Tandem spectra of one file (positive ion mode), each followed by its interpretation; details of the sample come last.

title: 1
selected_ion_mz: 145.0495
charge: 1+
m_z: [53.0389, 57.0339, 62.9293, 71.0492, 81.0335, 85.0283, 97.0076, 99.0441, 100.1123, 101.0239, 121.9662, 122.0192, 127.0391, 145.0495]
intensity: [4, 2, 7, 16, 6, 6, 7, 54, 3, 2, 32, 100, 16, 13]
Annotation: The ion is C6H9O4+. May be an in-source fragment. Some main peaks are unassigned, so the spectrum may be mixed. Eluted at 10.8 min.

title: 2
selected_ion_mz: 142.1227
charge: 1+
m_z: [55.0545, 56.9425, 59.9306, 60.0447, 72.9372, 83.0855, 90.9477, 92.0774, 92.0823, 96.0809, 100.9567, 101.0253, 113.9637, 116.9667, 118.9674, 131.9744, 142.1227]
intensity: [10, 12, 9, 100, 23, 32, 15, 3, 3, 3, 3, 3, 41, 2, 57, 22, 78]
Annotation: C8H16NO+; most likely C8H15NO as [M+H]+. No structure assigned. Eluted at 10.9 min.

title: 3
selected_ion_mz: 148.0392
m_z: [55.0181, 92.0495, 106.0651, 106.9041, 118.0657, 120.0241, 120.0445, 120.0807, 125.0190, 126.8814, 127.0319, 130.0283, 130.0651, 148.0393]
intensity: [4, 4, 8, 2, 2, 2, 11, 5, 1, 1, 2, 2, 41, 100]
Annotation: The ion is C8H6NO2+. Eluted at 10.7 min.

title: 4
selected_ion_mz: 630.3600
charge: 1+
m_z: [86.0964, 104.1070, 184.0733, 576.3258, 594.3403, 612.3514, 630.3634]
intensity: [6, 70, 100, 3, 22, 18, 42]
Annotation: Losses from the precursor: H2O to 612.3514, 2 H2O to 594.3403. Tentative formulas, best first: C28H57NO12P+ (score 0.67, explains 84%); C33H53NNaO9+ (score 0.26, explains 84%). The first would be C28H56NO12P as [M+H]+. If C28H57NO12P+: fragment formulas: 612.3514 C28H55NO11P+, 594.3403 C28H53NO10P+, 184.0733 C5H15NO4P+, 104.1070 C5H14NO+, 86.0964 C5H12N+. Eluted at 10.7 min.

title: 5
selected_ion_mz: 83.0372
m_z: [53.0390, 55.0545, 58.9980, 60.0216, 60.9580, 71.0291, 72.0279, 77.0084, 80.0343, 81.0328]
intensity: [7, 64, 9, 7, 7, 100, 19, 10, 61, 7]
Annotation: Small ions: 53.0390 C4H5+. Eluted at 10.9 min.

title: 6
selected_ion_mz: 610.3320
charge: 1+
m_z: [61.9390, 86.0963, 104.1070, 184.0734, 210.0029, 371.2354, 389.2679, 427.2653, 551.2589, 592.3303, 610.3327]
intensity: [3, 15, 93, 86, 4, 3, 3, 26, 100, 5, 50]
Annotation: Best ion formula, uncertain: C28H53NO11P+. Another ion of the same compound would help confirm this. Eluted at 10.9 min.
Peak formulas, by exact mass: 610.3327 = C28H53NO11P+ precursor; 184.0734 = C5H15NO4P+; 104.1070 = C5H14NO+; 86.0963 = C5H12N+

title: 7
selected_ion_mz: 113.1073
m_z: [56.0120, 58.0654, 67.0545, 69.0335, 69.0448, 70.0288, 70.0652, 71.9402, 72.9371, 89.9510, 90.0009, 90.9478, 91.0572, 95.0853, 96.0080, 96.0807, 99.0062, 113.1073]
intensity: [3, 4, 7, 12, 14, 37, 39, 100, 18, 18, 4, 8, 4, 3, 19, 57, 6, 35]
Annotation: Best ion formula, uncertain: C6H13N2+. Eluted at 10.8 min.

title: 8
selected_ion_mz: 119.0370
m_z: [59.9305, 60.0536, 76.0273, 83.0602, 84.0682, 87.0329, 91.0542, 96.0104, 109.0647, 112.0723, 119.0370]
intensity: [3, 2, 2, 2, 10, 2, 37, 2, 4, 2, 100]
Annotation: Best ion formula, uncertain: C4H8ClN2+. Eluted at 10.7 min.

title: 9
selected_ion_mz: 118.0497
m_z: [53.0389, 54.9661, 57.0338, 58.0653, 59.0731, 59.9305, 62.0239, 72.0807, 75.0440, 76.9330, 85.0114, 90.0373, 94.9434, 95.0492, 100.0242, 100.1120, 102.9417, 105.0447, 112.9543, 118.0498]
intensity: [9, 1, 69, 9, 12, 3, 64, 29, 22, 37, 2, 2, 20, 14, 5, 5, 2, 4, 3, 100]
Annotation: C4H8NO3+; most likely C4H7NO3 as [M+H]+. No structure assigned. Eluted at 10.7 min.
Peak formulas, by exact mass: 118.0498 = C4H8NO3+ precursor; 75.0440 = C3H7O2+ (HNCO lost); 62.0239 = CH4NO2+ (C3H4O lost); 57.0338 = C3H5O+ (CH3NO2 lost)

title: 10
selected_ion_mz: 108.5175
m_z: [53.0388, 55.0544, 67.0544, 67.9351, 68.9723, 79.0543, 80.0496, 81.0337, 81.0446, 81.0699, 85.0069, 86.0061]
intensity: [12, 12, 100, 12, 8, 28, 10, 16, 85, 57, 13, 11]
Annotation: Unassigned. Eluted at 10.8 min.

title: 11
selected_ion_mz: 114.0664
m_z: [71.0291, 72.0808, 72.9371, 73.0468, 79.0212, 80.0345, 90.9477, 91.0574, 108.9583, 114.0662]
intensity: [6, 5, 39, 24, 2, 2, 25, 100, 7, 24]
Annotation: Best ion formula, uncertain: C4H8N3O+. The call may need more than this one scan. Some main peaks are unassigned, so the spectrum may be mixed. Eluted at 10.7 min.

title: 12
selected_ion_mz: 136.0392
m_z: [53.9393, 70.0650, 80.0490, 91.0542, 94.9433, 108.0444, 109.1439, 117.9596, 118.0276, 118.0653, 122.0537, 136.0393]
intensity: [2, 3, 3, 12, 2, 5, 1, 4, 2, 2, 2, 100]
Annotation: Best ion formula, uncertain: C7H6NO2+. Eluted at 10.8 min.

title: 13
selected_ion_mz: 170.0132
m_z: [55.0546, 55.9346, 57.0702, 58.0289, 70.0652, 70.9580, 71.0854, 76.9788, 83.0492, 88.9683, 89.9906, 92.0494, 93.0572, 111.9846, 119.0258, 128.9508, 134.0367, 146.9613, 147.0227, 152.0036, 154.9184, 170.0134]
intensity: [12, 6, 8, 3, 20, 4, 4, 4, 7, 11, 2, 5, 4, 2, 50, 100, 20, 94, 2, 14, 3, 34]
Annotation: Likely iron adduct ion: FeC5H10N2O+. Eluted at 10.9 min.

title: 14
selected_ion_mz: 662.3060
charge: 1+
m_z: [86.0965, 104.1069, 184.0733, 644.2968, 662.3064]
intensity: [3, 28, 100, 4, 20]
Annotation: Small ions: 104.1069 C5H14NO+. Tentative formulas, best first: C36H44N3O9+ (score 0.40, explains 95%). Eluted at 10.8 min.

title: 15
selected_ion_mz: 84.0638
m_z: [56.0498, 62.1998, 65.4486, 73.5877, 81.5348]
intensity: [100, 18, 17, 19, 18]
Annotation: C4H7N2+; most likely C4H6N2 as [M+H]+. No structure assigned. What was isolated is the M+1 isotope of that ion. Eluted at 10.9 min.

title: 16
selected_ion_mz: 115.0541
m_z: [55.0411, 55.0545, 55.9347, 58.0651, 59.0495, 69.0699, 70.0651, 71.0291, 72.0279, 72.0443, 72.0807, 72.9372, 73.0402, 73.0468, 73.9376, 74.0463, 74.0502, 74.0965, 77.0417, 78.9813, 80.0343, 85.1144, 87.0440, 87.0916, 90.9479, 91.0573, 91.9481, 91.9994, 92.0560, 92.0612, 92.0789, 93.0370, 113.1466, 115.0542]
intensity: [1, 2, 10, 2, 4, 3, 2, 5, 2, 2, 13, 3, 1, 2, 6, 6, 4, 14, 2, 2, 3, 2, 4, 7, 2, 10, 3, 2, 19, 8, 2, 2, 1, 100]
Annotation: The ion is C9H7+. May be an in-source fragment. Eluted at 10.7 min.

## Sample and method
Organism or sample type: Homo sapiens
Sample metadata: method: LC-MS/MS positive, data-dependent MS2 setting IE1; material: serum
Title: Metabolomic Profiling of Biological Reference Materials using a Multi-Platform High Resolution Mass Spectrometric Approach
